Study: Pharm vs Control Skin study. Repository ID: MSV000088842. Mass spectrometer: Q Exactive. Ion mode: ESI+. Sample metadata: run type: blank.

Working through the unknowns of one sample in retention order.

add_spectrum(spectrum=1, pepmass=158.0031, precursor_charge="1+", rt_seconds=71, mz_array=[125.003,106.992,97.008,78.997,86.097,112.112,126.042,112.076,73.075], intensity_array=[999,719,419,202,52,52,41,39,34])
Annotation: No annotation.

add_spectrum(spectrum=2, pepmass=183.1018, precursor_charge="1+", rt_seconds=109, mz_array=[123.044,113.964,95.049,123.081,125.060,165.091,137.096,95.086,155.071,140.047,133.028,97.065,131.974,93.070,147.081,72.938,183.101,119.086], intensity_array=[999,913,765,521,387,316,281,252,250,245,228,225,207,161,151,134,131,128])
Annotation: C10H15O3+; most likely C10H14O3 as [M+H]+. No structure assigned. Estimated probability 0.81.
Peak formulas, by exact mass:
  m/z 183.101 C10H15O3+ precursor
  m/z 165.091 C10H13O2+
  m/z 155.071 C8H11O3+
  m/z 147.081 C10H11O+
  m/z 140.047 C7H8O3+•
  m/z 137.096 C9H13O+
  m/z 125.060 C7H9O2+
  m/z 123.081 C8H11O+
  m/z 123.044 C7H7O2+
  m/z 119.086 C9H11+
  m/z 97.065 C6H9O+
  m/z 95.086 C7H11+
  m/z 95.049 C6H7O+
  m/z 93.070 C7H9+

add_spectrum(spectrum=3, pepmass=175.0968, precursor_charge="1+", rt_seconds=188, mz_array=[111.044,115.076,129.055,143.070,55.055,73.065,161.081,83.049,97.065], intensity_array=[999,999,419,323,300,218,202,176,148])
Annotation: Likely Dimethyl adipate, COC(=O)CCCCC(=O)OC (C8H14O4, [M+H]+). Class: Fatty Acyls. Estimated probability 0.76.
Peak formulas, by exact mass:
  m/z 161.081 C7H13O4+
  m/z 143.070 C7H11O3+
  m/z 129.055 C6H9O3+
  m/z 115.076 C6H11O2+ (piece *CCCCC(=O)OC)
  m/z 111.044 C6H7O2+
  m/z 97.065 C6H9O+
  m/z 83.049 C5H7O+
  m/z 73.065 C4H9O+
  m/z 55.055 C4H7+
Structure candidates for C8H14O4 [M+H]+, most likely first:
  0.76 Dimethyl adipate, COC(=O)CCCCC(=O)OC
  0.24 not listed

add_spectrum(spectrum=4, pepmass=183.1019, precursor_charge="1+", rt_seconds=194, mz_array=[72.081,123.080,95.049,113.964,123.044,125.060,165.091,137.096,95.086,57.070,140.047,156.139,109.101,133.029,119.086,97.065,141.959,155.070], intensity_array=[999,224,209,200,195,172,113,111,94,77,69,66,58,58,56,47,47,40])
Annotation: The ion is C10H15O3+. Some main peaks are unassigned, so the spectrum may be mixed.

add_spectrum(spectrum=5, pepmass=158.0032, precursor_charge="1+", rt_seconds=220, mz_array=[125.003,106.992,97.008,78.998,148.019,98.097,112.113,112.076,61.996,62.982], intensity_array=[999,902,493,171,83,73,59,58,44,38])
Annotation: Unassigned.

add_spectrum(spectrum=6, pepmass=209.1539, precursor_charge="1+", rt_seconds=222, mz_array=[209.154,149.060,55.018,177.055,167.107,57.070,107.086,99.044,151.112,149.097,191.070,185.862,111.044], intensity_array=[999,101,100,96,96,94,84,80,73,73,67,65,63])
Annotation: C13H21O2+; most likely C13H20O2 as [M+H]+. No structure assigned. Estimated probability 0.88.
Peak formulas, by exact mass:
  m/z 209.154 C13H21O2+ precursor
  m/z 167.107 C10H15O2+
  m/z 151.112 C10H15O+
  m/z 149.097 C10H13O+
  m/z 111.044 C6H7O2+
  m/z 107.086 C8H11+
  m/z 99.044 C5H7O2+
  m/z 57.070 C4H9+
  m/z 55.018 C3H3O+
Structure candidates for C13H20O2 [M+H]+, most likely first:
  0.32 4-Heptyloxyphenol, CCCCCCCOc1ccc(O)cc1
  0.06 4-methyl-2-(4-prop-1-en-2-ylcyclohexen-1-yl)-1,3-dioxolane, C=C(C)C1CC=C(C2OCC(C)O2)CC1
  0.62 not listed

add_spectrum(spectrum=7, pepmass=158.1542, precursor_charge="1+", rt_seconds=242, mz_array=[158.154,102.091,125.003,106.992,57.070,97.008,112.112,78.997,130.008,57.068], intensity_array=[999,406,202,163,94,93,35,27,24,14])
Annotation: C9H20NO+; most likely C9H19NO as [M+H]+. No structure assigned. Estimated probability 0.82.
Peak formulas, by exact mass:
  m/z 158.154 C9H20NO+ precursor
  m/z 112.112 C7H14N+
  m/z 102.091 C5H12NO+
  m/z 57.070 C4H9+

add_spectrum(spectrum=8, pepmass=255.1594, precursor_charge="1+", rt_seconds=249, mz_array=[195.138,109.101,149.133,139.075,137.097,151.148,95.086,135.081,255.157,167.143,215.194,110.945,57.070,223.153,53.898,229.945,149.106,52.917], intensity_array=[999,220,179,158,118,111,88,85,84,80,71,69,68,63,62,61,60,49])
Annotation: C14H23O4+; most likely C14H22O4 as [M+H]+. No structure assigned. Estimated probability 0.88.
Peak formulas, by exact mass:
  m/z 255.157 C14H23O4+ precursor
  m/z 195.138 C12H19O2+
  m/z 167.143 C11H19O+
  m/z 151.148 C11H19+
  m/z 149.133 C11H17+
  m/z 139.075 C8H11O2+
  m/z 137.097 C9H13O+
  m/z 135.081 C9H11O+
  m/z 109.101 C8H13+
  m/z 95.086 C7H11+
  m/z 57.070 C4H9+

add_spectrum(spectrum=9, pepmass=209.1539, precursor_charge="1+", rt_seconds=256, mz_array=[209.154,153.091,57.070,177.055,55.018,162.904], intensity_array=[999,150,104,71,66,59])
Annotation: C13H21O2+; most likely C13H20O2 as [M+H]+. No structure assigned. Estimated probability 0.84.
Peak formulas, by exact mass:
  m/z 209.154 C13H21O2+ precursor
  m/z 153.091 C9H13O2+
  m/z 57.070 C4H9+
  m/z 55.018 C3H3O+
Structure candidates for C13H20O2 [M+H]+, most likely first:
  0.13 Phenol, 4-butoxy-2,3,6-trimethyl-, CCCCOc1cc(C)c(O)c(C)c1C
  0.03 2-Butyl-5-propylresorcinol, CCCCc1c(O)cc(CCC)cc1O
  0.84 not listed

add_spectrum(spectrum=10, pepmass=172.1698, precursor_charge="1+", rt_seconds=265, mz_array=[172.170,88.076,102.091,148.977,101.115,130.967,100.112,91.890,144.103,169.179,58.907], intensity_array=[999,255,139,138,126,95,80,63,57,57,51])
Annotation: C10H22NO+; most likely C10H21NO as [M+H]+. No structure assigned.

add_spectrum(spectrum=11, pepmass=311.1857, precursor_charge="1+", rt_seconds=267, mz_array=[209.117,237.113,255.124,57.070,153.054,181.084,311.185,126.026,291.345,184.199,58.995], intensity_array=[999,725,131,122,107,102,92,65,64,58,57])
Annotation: C17H27O5+; most likely C17H26O5 as [M+H]+. No structure assigned. Estimated probability 0.81.
Peak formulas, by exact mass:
  m/z 311.185 C17H27O5+ precursor
  m/z 255.124 C13H19O5+
  m/z 237.113 C13H17O4+
  m/z 209.117 C12H17O3+
  m/z 153.054 C8H9O3+
  m/z 57.070 C4H9+

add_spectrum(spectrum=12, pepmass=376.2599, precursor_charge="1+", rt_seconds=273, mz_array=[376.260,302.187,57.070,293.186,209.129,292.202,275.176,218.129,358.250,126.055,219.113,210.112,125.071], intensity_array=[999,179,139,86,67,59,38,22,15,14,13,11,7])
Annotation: Likely CC(C)(C)C(=O)Nc1cc(NC(=O)C(C)(C)C)cc(NC(=O)C(C)(C)C)c1 (C21H33N3O3, [M+H]+). Class: Benzene and substituted derivatives. Estimated probability 0.75.
Peak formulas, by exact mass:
  m/z 376.260 C21H34N3O3+ precursor
  m/z 358.250 C21H32N3O2+
  m/z 302.187 C17H24N3O2+
  m/z 293.186 C16H25N2O3+
  m/z 292.202 C16H26N3O2+ (piece *Nc1cc(NC(=O)C(C)(C)C)cc(NC(=O)C(C)(C)C)c1)
  m/z 275.176 C16H23N2O2+ (piece *c1cc(NC(=O)C(C)(C)C)cc(NC(=O)C(C)(C)C)c1)
  m/z 219.113 C12H15N2O2+
  m/z 218.129 C12H16N3O+
  m/z 210.112 C11H16NO3+
  m/z 209.129 C11H17N2O2+
  m/z 126.055 C6H8NO2+
  m/z 57.070 C4H9+ (piece *C(C)(C)C)
Structure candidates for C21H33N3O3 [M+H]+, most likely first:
  0.75 CC(C)(C)C(=O)Nc1cc(NC(=O)C(C)(C)C)cc(NC(=O)C(C)(C)C)c1
  0.25 not listed

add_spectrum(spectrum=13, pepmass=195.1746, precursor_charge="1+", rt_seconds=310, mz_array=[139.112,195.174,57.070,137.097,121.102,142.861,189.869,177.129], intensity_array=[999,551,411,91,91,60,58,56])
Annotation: C13H23O+; most likely C13H22O as [M+H]+. No structure assigned. Estimated probability 0.70.
Peak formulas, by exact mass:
  m/z 195.174 C13H23O+ precursor
  m/z 139.112 C9H15O+
  m/z 137.097 C9H13O+
  m/z 121.102 C9H13+
  m/z 57.070 C4H9+

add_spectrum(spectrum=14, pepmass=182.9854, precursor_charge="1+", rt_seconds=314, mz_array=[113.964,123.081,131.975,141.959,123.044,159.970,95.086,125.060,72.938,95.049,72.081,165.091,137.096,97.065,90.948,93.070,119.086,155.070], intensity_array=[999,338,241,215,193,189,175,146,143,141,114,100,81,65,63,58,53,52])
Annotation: Likely inorganic or metal-containing ion. A better scan would help confirm this. Estimated probability 0.78.

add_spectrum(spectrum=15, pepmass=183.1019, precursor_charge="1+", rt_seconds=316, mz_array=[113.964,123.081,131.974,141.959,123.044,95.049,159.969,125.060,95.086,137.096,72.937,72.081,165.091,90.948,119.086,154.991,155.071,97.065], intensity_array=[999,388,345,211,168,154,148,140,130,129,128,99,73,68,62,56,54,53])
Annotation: C10H15O3+; most likely C10H14O3 as [M+H]+. No structure assigned. Some main peaks are unassigned, so the spectrum may be mixed.
